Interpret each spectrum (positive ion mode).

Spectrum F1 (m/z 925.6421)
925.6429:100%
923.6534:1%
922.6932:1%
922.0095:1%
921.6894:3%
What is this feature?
Best ion formula, uncertain: C46H94NaO16+. This ion alone may not settle the call. Retention time: 7.6 min.

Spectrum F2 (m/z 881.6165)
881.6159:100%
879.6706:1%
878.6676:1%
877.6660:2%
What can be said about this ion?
Best ion formula, uncertain: C44H90NaO15+. This ion alone may not settle the call. Retention time: 7.6 min.

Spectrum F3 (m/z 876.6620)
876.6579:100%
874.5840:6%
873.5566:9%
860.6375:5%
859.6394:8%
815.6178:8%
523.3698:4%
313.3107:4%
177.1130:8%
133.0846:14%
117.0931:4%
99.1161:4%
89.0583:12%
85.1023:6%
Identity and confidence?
Best ion formula, uncertain: C44H94NO15+. A better scan would help confirm this. Retention time: 7.6 min.

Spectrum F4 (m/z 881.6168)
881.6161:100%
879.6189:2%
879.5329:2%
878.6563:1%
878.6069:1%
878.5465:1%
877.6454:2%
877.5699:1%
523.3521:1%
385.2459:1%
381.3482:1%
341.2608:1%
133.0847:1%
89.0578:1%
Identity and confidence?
Best ion formula, uncertain: C44H90NaO15+. This ion alone may not settle the call. Retention time: 7.6 min.

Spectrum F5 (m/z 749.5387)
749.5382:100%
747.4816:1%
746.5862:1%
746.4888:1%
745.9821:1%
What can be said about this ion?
Best ion formula, uncertain: C38H78NaO12+. This ion alone may not settle the call. Retention time: 7.6 min.

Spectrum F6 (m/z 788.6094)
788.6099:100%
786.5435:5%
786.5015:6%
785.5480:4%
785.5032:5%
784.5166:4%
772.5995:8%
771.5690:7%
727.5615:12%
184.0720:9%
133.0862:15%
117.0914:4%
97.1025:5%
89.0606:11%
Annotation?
By mass alone: 117.0914 C6H13O2+. No formula scored well. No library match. Retention time: 7.6 min.

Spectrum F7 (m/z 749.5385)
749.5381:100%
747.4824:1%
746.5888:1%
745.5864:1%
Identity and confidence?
Best ion formula, uncertain: C38H78NaO12+. This ion alone may not settle the call. Retention time: 7.6 min.

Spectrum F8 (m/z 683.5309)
683.5277:100% (precursor)
681.4680:14%
680.4478:24%
679.9446:20%
679.4446:9%
459.2799:12% (C20H43O11+)
313.3087:18%
265.1634:12%
221.1339:13%
177.1124:46%
133.0865:68%
124.0772:9%
117.0935:9%
89.0605:43% (C4H9O2+)
What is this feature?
Best ion formula, uncertain: C36H75O11+. A better scan would help confirm this. Retention time: 7.7 min.
Chance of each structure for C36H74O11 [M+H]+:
  CCCCCCCCCCCCCCCCOCCOCCOCCOCCOCCOCCOCCOCCOCCOCCO (24%)
  none of these (76%)

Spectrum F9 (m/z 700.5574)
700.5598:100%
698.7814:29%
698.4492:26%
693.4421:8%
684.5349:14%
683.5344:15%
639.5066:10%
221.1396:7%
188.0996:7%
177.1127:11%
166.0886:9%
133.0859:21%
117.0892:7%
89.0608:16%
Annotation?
Best ion formula, uncertain: C36H78NO11+. Retention time: 7.7 min.

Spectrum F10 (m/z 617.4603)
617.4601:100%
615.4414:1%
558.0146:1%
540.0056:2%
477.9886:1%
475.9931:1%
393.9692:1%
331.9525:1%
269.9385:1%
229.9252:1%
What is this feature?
Composition C32H66NaO9+; not identified further. This ion alone may not settle the call. Retention time: 7.7 min.

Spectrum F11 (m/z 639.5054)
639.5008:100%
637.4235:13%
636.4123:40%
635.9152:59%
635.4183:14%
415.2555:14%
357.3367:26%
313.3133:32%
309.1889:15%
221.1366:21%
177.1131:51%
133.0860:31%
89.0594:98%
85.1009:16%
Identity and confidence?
By mass alone: 89.0594 C4H9O2+, 85.1009 C6H13+. Possible markers: 89.0594 (polyethylene glycol unit). No formula scored well. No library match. Retention time: 7.7 min.

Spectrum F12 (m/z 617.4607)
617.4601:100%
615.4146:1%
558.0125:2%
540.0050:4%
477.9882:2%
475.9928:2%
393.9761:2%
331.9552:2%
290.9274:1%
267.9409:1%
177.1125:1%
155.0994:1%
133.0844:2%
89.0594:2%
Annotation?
Composition C32H66NaO9+; not identified further. This ion alone may not settle the call. Retention time: 7.7 min.

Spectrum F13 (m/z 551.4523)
551.4524:100% (precursor)
397.3605:14%
396.3594:12%
357.3348:21%
327.2047:33%
313.3078:27%
221.1387:16%
177.1122:56%
134.0892:10%
133.0865:81%
131.0822:32%
113.0728:10%
89.0601:68%
85.1012:14% (C6H13+)
What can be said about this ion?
Ion C30H63O8+, likely [M+H]+ of C30H62O8; structure open. A better scan would help confirm this. Retention time: 7.7 min.
Chance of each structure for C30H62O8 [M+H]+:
  CCCCCCCCCCCCCCCCOCCOCCOCCOCCOCCOCCOCCO (28%)
  none of these (72%)

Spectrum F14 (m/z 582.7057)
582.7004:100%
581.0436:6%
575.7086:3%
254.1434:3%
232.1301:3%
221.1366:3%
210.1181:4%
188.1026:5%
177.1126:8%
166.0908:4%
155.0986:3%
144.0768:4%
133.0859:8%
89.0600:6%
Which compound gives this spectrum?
By mass alone: 144.0768 C5H10N3O2+, 89.0600 C4H9O2+. Possible markers: 89.0600 (polyethylene glycol unit). No formula scored well. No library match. Retention time: 7.8 min.

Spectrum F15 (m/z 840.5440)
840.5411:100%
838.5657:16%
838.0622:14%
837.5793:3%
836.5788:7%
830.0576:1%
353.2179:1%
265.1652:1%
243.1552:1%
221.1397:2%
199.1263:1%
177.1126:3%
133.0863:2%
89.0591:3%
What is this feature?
By mass alone: 89.0591 C4H9O2+. Possible markers: 89.0591 (polyethylene glycol unit). No formula scored well. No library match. Retention time: 7.8 min.
